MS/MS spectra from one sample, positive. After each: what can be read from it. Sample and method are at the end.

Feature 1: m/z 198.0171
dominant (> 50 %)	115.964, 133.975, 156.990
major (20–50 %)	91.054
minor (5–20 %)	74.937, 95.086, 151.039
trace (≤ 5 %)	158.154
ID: Formula: undetermined. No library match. It comes off at 468 s.

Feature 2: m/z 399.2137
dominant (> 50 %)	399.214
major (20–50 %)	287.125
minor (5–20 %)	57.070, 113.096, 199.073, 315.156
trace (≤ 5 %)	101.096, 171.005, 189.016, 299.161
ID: Tentative composition C22H32NaO5+. Confidence 0.63. It comes off at 452 s.
Fragment ions: 399.214: C22H32NaO5+ (precursor); 315.156: C17H24NaO4+; 299.161: C17H24NaO3+; 287.125: C15H20NaO4+; 199.073: C11H12NaO2+; 189.016: C8H6NaO4+; 113.096: C7H13O+; 101.096: C6H13O+; 57.070: C4H9+

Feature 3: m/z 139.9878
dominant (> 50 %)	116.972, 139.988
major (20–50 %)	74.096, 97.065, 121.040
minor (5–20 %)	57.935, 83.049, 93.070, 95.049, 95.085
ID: Likely inorganic or metal-containing ion. This scan alone may not settle the call. Confidence 0.78. It comes off at 470 s.

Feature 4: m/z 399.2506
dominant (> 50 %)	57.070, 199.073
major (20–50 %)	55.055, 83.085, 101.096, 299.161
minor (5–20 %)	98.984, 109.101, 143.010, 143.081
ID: [M+H]+ of C18H39O7P, probably Tri(butoxyethyl)phosphate, CCCCOCCOP(=O)(OCCOCCCC)OCCOCCCC. Confidence 0.76. It comes off at 424 s.
Candidates for C18H39O7P [M+H]+, with the chance of each: Tri(butoxyethyl)phosphate, CCCCOCCOP(=O)(OCCOCCCC)OCCOCCCC, p=0.76; not listed, p=0.24
Fragment ions: 299.161: C12H28O6P+ from *OP(=O)(OCCOCCCC)OCCOCCCC; 199.073: C6H16O5P+; 143.010: C2H8O5P+; 109.101: C8H13+; 101.096: C6H13O+ from *CCOCCCC; 98.984: H4O4P+; 83.085: C6H11+; 57.070: C4H9+ from *CCCC; 55.055: C4H7+

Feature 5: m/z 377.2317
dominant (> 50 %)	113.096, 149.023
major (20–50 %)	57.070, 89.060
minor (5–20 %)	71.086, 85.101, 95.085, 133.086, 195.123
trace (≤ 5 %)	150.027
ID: Likely formula C22H32O5 ([M+H]+, ion C22H33O5+). Confidence 0.79. It comes off at 442 s.
Fragment ions: 195.123: C8H19O5+; 149.023: C8H5O3+; 113.096: C7H13O+; 95.085: C7H11+; 85.101: C6H13+; 71.086: C5H11+; 57.070: C4H9+

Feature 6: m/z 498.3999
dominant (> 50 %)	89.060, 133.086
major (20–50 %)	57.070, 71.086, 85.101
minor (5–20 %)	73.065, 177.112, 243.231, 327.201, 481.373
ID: Tentatively CCCCCCCCCCCOCCOCCOCCOCCOCCOCCOCCO or a related isomer (C25H52O8, [M+NH4]+). Confidence 0.54. It comes off at 412 s.
Candidates for C25H52O8 [M+NH4]+, with the chance of each: CCCCCCCCCCCOCCOCCOCCOCCOCCOCCOCCO, p=0.54; not listed, p=0.46
Fragment ions: 481.373: C25H53O8+; 327.201: C14H31O8+; 243.231: C15H31O2+; 177.112: C8H17O4+; 133.086: C6H13O3+; 89.060: C4H9O2+; 85.101: C6H13+; 73.065: C4H9O+; 71.086: C5H11+; 57.070: C4H9+

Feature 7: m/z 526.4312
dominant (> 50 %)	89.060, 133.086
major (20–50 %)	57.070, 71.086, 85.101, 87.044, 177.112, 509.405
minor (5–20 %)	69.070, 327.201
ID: Tentatively CCCCCCCCCCCCCOCCOCCOCCOCCOCCOCCOCCO or a related isomer (C27H56O8, [M+NH4]+). Confidence 0.67. It comes off at 431 s.
Candidates for C27H56O8 [M+NH4]+, with the chance of each: CCCCCCCCCCCCCOCCOCCOCCOCCOCCOCCOCCO, p=0.67; CC(C)CCCCCCCCCCOCCOCCOCCOCCOCCOCCOCCO, p=0.04; not listed, p=0.29
Fragment ions: 509.405: C27H57O8+; 327.201: C14H31O8+; 87.044: C4H7O2+; 85.101: C6H13+; 71.086: C5H11+; 69.070: C5H9+; 57.070: C4H9+

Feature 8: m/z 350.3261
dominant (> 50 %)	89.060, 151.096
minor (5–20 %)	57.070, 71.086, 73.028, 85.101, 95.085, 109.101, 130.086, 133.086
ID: Tentatively 2-[2-(2-tridecoxyethoxy)ethoxy]ethanol, CCCCCCCCCCCCCOCCOCCOCCO or a related isomer (C19H40O4, [M+NH4]+). Class: Organooxygen compounds. Confidence 0.56. It comes off at 459 s.
Candidates for C19H40O4 [M+NH4]+, with the chance of each: 2-[2-(2-tridecoxyethoxy)ethoxy]ethanol, CCCCCCCCCCCCCOCCOCCOCCO, p=0.56; 2-[2-[2-(11-methyldodecoxy)ethoxy]ethoxy]ethanol, CC(C)CCCCCCCCCCOCCOCCOCCO, p=0.07; not listed, p=0.37
Fragment ions: 151.096: C6H15O4+; 109.101: C8H13+; 95.085: C7H11+; 85.101: C6H13+; 73.028: C3H5O2+; 71.086: C5H11+; 57.070: C4H9+

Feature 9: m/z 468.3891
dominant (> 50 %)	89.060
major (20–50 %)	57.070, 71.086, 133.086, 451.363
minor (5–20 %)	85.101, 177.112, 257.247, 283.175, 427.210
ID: Tentatively Hexaethylene glycol monododecyl ether, CCCCCCCCCCCCOCCOCCOCCOCCOCCOCCO or a related isomer (C24H50O7, [M+NH4]+). Class: Organooxygen compounds. Confidence 0.57. It comes off at 442 s.
Candidates for C24H50O7 [M+NH4]+, with the chance of each: Hexaethylene glycol monododecyl ether, CCCCCCCCCCCCOCCOCCOCCOCCOCCOCCO, p=0.57; not listed, p=0.43
Fragment ions: 451.363: C24H51O7+; 283.175: C12H27O7+; 257.247: C16H33O2+; 85.101: C6H13+; 71.086: C5H11+; 57.070: C4H9+

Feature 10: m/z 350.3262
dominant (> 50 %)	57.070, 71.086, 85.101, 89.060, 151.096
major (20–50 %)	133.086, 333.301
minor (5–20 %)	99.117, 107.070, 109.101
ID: Tentatively 2-[2-(2-tridecoxyethoxy)ethoxy]ethanol, CCCCCCCCCCCCCOCCOCCOCCO or a related isomer (C19H40O4, [M+NH4]+). Confidence 0.57. It comes off at 436 s.
Candidates for C19H40O4 [M+NH4]+, with the chance of each: 2-[2-(2-tridecoxyethoxy)ethoxy]ethanol, CCCCCCCCCCCCCOCCOCCOCCO, p=0.57; 2-[2-[2-(11-methyldodecoxy)ethoxy]ethoxy]ethanol, CC(C)CCCCCCCCCCOCCOCCOCCO, p=0.07; not listed, p=0.36
Fragment ions: 151.096: C6H15O4+; 109.101: C8H13+; 107.070: C4H11O3+; 99.117: C7H15+; 85.101: C6H13+; 71.086: C5H11+; 57.070: C4H9+

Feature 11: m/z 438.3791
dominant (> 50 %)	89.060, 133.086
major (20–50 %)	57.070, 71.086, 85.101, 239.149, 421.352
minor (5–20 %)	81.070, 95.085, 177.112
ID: Likely formula C23H48O6 ([M+NH4]+, ion C23H52NO6+). Class: Organooxygen compounds. This scan alone may not settle the call. Confidence 0.91. It comes off at 468 s.
Candidates for C23H48O6 [M+NH4]+, with the chance of each: 2-[2-[2-[2-(2-tridecoxyethoxy)ethoxy]ethoxy]ethoxy]ethanol, CCCCCCCCCCCCCOCCOCCOCCOCCOCCO, p=0.30; not listed, p=0.70
Fragment ions: 421.352: C23H49O6+; 239.149: C10H23O6+; 95.085: C7H11+; 85.101: C6H13+; 81.070: C6H9+; 71.086: C5H11+; 57.070: C4H9+

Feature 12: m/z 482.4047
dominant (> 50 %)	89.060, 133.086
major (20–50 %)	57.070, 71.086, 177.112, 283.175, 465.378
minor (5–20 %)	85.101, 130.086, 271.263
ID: Likely formula C25H52O7 ([M+NH4]+, ion C25H56NO7+). This scan alone may not settle the call. Confidence 0.83. It comes off at 464 s.
Candidates for C25H52O7 [M+NH4]+, with the chance of each: CCCCCCCCCCCCCOCCOCCOCCOCCOCCOCCO, p=0.24; CCCCCCCCCCCC(C)OCCOCCOCCOCCOCCOCCO (in silico), p=0.05; not listed, p=0.71
Fragment ions: 465.378: C25H53O7+; 283.175: C12H27O7+; 85.101: C6H13+; 71.086: C5H11+; 57.070: C4H9+

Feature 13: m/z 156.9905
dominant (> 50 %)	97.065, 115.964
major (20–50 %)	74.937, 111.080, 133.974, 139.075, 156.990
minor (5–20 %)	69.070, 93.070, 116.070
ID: Likely inorganic or metal-containing ion. This scan alone may not settle the call. Confidence 0.78. It comes off at 462 s.

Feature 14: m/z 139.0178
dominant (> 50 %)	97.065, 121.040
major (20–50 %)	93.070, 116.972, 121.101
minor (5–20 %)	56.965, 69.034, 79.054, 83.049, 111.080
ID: Formula: undetermined. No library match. It comes off at 408 s.

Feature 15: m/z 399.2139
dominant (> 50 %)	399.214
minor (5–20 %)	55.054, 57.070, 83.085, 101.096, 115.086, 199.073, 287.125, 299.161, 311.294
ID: Likely formula C22H32O5 ([M+Na]+, ion C22H32NaO5+). This ion alone may not settle the call. Confidence 0.89. It comes off at 466 s.
Fragment ions: 399.214: C22H32NaO5+ (precursor); 299.161: C17H24NaO3+; 287.125: C15H20NaO4+; 199.073: C11H12NaO2+; 101.096: C6H13O+; 83.085: C6H11+; 57.070: C4H9+; 55.054: C4H7+

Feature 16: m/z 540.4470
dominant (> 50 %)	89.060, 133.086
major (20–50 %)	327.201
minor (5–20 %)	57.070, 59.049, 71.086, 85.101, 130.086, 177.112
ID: Tentatively CCCCCCCCCCCCCCOCCOCCOCCOCCOCCOCCOCCO or a related isomer (C28H58O8, [M+NH4]+). Confidence 0.60. It comes off at 475 s.
Candidates for C28H58O8 [M+NH4]+, with the chance of each: CCCCCCCCCCCCCCOCCOCCOCCOCCOCCOCCOCCO, p=0.60; not listed, p=0.40
Fragment ions: 327.201: C14H31O8+; 85.101: C6H13+; 71.086: C5H11+; 59.049: C3H7O+; 57.070: C4H9+

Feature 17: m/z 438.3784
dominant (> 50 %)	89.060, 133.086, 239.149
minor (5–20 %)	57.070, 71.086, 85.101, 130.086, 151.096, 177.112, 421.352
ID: Likely formula C23H48O6 ([M+NH4]+, ion C23H52NO6+). Confidence 0.89. It comes off at 457 s.
Candidates for C23H48O6 [M+NH4]+, with the chance of each: 2-[2-[2-[2-(2-tridecoxyethoxy)ethoxy]ethoxy]ethoxy]ethanol, CCCCCCCCCCCCCOCCOCCOCCOCCOCCO, p=0.13; CCCCCCCCCCCC(C)OCCOCCOCCOCCOCCO (in silico), p=0.08; CCCCCCCC(CCCCC)OCCOCCOCCOCCOCCO, p=0.03; not listed, p=0.76
Fragment ions: 421.352: C23H49O6+; 239.149: C10H23O6+; 151.096: C6H15O4+; 85.101: C6H13+; 71.086: C5H11+; 57.070: C4H9+

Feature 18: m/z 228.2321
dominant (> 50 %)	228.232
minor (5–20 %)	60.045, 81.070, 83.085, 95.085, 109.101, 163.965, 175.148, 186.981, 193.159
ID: Likely formula C14H29NO ([M+H]+, ion C14H30NO+). Confidence 0.85. It comes off at 441 s.
Candidates for C14H29NO [M+H]+, with the chance of each: Tetradecanamide, CCCCCCCCCCCCCC(N)=O, p=0.15; N-dodecylacetamide, CCCCCCCCCCCCNC(C)=O, p=0.07; not listed, p=0.78
Fragment ions: 228.232: C14H30NO+ (precursor); 109.101: C8H13+; 95.085: C7H11+; 83.085: C6H11+; 81.070: C6H9+; 60.045: C2H6NO+

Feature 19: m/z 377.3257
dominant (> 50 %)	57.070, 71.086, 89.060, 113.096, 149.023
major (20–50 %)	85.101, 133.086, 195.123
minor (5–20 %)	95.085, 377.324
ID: Tentatively 2-[2-[2-(2-tridecoxyethoxy)ethoxy]ethoxy]ethanol, CCCCCCCCCCCCCOCCOCCOCCOCCO or a related isomer (C21H44O5, [M+H]+). Confidence 0.53. It comes off at 438 s.
Candidates for C21H44O5 [M+H]+, with the chance of each: 2-[2-[2-(2-tridecoxyethoxy)ethoxy]ethoxy]ethanol, CCCCCCCCCCCCCOCCOCCOCCOCCO, p=0.53; not listed, p=0.47
Fragment ions: 377.324: C21H45O5+ (precursor); 195.123: C8H19O5+; 113.096: C7H13O+; 95.085: C7H11+; 85.101: C6H13+; 71.086: C5H11+; 57.070: C4H9+

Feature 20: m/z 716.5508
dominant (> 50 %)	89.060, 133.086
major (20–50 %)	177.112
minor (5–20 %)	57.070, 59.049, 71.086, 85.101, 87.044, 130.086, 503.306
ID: Likely formula C36H74O12 ([M+NH4]+, ion C36H78NO12+). Confidence 0.75. It comes off at 469 s.
Candidates for C36H74O12 [M+NH4]+, with the chance of each: CCCCCCCCCCCCCCOCCOCCOCCOCCOCCOCCOCCOCCOCCOCCOCCO, p=0.46; not listed, p=0.54
Fragment ions: 503.306: C22H47O12+; 177.112: C8H17O4+; 133.086: C6H13O3+; 89.060: C4H9O2+; 87.044: C4H7O2+; 85.101: C6H13+; 71.086: C5H11+; 59.049: C3H7O+; 57.070: C4H9+

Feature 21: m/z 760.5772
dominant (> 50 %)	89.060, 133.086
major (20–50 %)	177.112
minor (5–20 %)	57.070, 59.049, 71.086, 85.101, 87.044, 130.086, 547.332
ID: Tentatively CCCCCCCCCCCCCCOCCOCCOCCOCCOCCOCCOCCOCCOCCOCCOCCOCCO or a related isomer (C38H78O13, [M+NH4]+). Confidence 0.51. It comes off at 468 s.
Candidates for C38H78O13 [M+NH4]+, with the chance of each: CCCCCCCCCCCCCCOCCOCCOCCOCCOCCOCCOCCOCCOCCOCCOCCOCCO, p=0.51; not listed, p=0.49
Fragment ions: 547.332: C24H51O13+; 177.112: C8H17O4+; 133.086: C6H13O3+; 89.060: C4H9O2+; 87.044: C4H7O2+; 85.101: C6H13+; 71.086: C5H11+; 59.049: C3H7O+; 57.070: C4H9+

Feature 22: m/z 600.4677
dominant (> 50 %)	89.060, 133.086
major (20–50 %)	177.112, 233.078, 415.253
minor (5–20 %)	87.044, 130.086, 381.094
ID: Likely Polidocanol, CCCCCCCCCCCCOCCOCCOCCOCCOCCOCCOCCOCCOCCO or a close isomer (C30H62O10, [M+NH4]+). Confidence 0.84. It comes off at 428 s.
Candidates for C30H62O10 [M+NH4]+, with the chance of each: Polidocanol, CCCCCCCCCCCCOCCOCCOCCOCCOCCOCCOCCOCCOCCO, p=0.84; not listed, p=0.16
Fragment ions: 415.253: C18H39O10+; 177.112: C8H17O4+; 133.086: C6H13O3+; 89.060: C4H9O2+; 87.044: C4H7O2+

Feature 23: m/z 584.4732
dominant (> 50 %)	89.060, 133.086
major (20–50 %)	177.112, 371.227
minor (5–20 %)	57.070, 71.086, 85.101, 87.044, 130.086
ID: Tentatively CCCCCCCCCCCCCCOCCOCCOCCOCCOCCOCCOCCOCCO or a related isomer (C30H62O9, [M+NH4]+). Confidence 0.58. It comes off at 474 s.
Candidates for C30H62O9 [M+NH4]+, with the chance of each: CCCCCCCCCCCCCCOCCOCCOCCOCCOCCOCCOCCOCCO, p=0.58; not listed, p=0.42
Fragment ions: 371.227: C16H35O9+; 177.112: C8H17O4+; 133.086: C6H13O3+; 89.060: C4H9O2+; 87.044: C4H7O2+; 85.101: C6H13+; 71.086: C5H11+; 57.070: C4H9+

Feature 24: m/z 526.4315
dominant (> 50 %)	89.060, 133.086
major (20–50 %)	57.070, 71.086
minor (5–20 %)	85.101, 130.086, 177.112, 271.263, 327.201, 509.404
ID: Tentatively CCCCCCCCCCCCCOCCOCCOCCOCCOCCOCCOCCO or a related isomer (C27H56O8, [M+NH4]+). Confidence 0.68. It comes off at 463 s.
Candidates for C27H56O8 [M+NH4]+, with the chance of each: CCCCCCCCCCCCCOCCOCCOCCOCCOCCOCCOCCO, p=0.68; CC(C)CCCCCCCCCCOCCOCCOCCOCCOCCOCCOCCO, p=0.04; not listed, p=0.28
Fragment ions: 509.404: C27H57O8+; 327.201: C14H31O8+; 271.263: C17H35O2+; 85.101: C6H13+; 71.086: C5H11+; 57.070: C4H9+

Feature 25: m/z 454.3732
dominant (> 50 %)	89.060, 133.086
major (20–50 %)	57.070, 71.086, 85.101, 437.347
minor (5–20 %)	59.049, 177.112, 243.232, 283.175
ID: Tentatively CCCCCCCCCCCOCCOCCOCCOCCOCCOCCO or a related isomer (C23H48O7, [M+NH4]+). Confidence 0.63. It comes off at 423 s.
Candidates for C23H48O7 [M+NH4]+, with the chance of each: CCCCCCCCCCCOCCOCCOCCOCCOCCOCCO, p=0.63; not listed, p=0.37
Fragment ions: 437.347: C23H49O7+; 283.175: C12H27O7+; 243.232: C15H31O2+; 177.112: C8H17O4+; 133.086: C6H13O3+; 89.060: C4H9O2+; 85.101: C6H13+; 71.086: C5H11+; 59.049: C3H7O+; 57.070: C4H9+

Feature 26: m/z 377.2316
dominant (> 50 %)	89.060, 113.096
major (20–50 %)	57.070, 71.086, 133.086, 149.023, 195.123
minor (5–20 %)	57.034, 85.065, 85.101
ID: Likely formula C22H32O5 ([M+H]+, ion C22H33O5+). Class: Benzene and substituted derivatives. Confidence 0.78. It comes off at 453 s.
Fragment ions: 195.123: C8H19O5+; 149.023: C8H5O3+; 113.096: C7H13O+; 85.101: C6H13+; 85.065: C5H9O+; 71.086: C5H11+; 57.070: C4H9+; 57.034: C3H5O+

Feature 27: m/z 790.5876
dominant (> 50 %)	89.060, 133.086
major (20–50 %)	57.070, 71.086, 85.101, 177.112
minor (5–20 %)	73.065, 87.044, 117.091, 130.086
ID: Likely formula C39H80O14 ([M+NH4]+, ion C39H84NO14+). Confidence 0.90. It comes off at 432 s.
Candidates for C39H80O14 [M+NH4]+, with the chance of each: CCCCCCCCCCCCCOCCOCCOCCOCCOCCOCCOCCOCCOCCOCCOCCOCCOCCO, p=0.26; CC(C)CCCCCCCCCCOCCOCCOCCOCCOCCOCCOCCOCCOCCOCCOCCOCCOCCO, p=0.05; not listed, p=0.69
Fragment ions: 177.112: C8H17O4+; 133.086: C6H13O3+; 117.091: C6H13O2+; 89.060: C4H9O2+; 87.044: C4H7O2+; 85.101: C6H13+; 73.065: C4H9O+; 71.086: C5H11+; 57.070: C4H9+

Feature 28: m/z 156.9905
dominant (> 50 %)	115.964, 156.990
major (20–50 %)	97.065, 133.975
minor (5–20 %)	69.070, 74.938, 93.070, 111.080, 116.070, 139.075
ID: Formula: undetermined. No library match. It comes off at 473 s.

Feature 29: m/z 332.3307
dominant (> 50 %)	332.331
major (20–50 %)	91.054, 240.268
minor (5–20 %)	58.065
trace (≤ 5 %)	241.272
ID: Likely Benzyl-dimethyl-tetradecylammonium, CCCCCCCCCCCCCC[N+](C)(C)Cc1ccccc1 or a close isomer (C23H42N, [M]+). Confidence 0.84. It comes off at 417 s.
Candidates for C23H42N [M]+, with the chance of each: Benzyl-dimethyl-tetradecylammonium, CCCCCCCCCCCCCC[N+](C)(C)Cc1ccccc1, p=0.84; not listed, p=0.16
Fragment ions: 332.331: C23H42N+ (precursor); 240.268: C16H34N+; 91.054: C7H7+; 58.065: C3H8N+

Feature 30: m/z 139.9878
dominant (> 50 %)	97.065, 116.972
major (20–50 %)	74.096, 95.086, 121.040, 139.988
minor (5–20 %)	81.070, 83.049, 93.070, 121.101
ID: Likely inorganic or metal-containing ion. This scan alone may not settle the call. Confidence 0.78. It comes off at 448 s.

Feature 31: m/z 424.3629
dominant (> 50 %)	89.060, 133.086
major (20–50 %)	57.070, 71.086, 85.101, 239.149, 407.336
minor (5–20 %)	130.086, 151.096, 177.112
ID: Tentatively Laureth-5, CCCCCCCCCCCCOCCOCCOCCOCCOCCO or a related isomer (C22H46O6, [M+NH4]+). Confidence 0.69. It comes off at 437 s.
Candidates for C22H46O6 [M+NH4]+, with the chance of each: Laureth-5, CCCCCCCCCCCCOCCOCCOCCOCCOCCO, p=0.69; CCCCCC(C)CCCCCOCCOCCOCCOCCOCCO, p=0.07; CCCCCCCCC(C)CCOCCOCCOCCOCCOCCO, p=0.06; CCCCCCC(C)CCCCOCCOCCOCCOCCOCCO, p=0.03; not listed, p=0.15
Fragment ions: 407.336: C22H47O6+; 239.149: C10H23O6+; 151.096: C6H15O4+; 85.101: C6H13+; 71.086: C5H11+; 57.070: C4H9+

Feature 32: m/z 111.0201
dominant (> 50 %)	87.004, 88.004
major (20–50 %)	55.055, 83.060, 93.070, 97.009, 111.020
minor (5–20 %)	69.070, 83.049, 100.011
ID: Formula: undetermined. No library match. It comes off at 416 s.

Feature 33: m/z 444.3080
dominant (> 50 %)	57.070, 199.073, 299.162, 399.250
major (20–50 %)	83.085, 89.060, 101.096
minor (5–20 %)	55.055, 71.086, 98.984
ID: Likely formula C20H43O7P ([M+NH4]+, ion C20H47NO7P+). Confidence 0.83. It comes off at 409 s.
Fragment ions: 399.250: C18H40O7P+; 299.162: C12H28O6P+; 199.073: C6H16O5P+; 101.096: C6H13O+; 98.984: H4O4P+; 89.060: C4H9O2+; 83.085: C6H11+; 71.086: C5H11+; 57.070: C4H9+; 55.055: C4H7+

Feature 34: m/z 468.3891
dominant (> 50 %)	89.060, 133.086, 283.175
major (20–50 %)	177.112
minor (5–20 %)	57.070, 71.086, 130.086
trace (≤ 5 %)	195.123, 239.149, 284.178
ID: Likely formula C24H50O7 ([M+NH4]+, ion C24H54NO7+). Class: Organooxygen compounds. Confidence 0.83. It comes off at 432 s.
Candidates for C24H50O7 [M+NH4]+, with the chance of each: Hexaethylene glycol monododecyl ether, CCCCCCCCCCCCOCCOCCOCCOCCOCCOCCO, p=0.38; CCCCCCCCCCC(C)OCCOCCOCCOCCOCCOCCO (in silico), p=0.05; not listed, p=0.57
Fragment ions: 283.175: C12H27O7+; 239.149: C10H23O6+; 195.123: C8H19O5+; 71.086: C5H11+; 57.070: C4H9+

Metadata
Source given for the study: built environment
Acquired on: Q Exactive
This injection: material: cloth surface swab; setting: research building; extract: 50% ethanol; surface location: floor_by_exit; method: C18 positive ESI Q Exactive Plus
Study: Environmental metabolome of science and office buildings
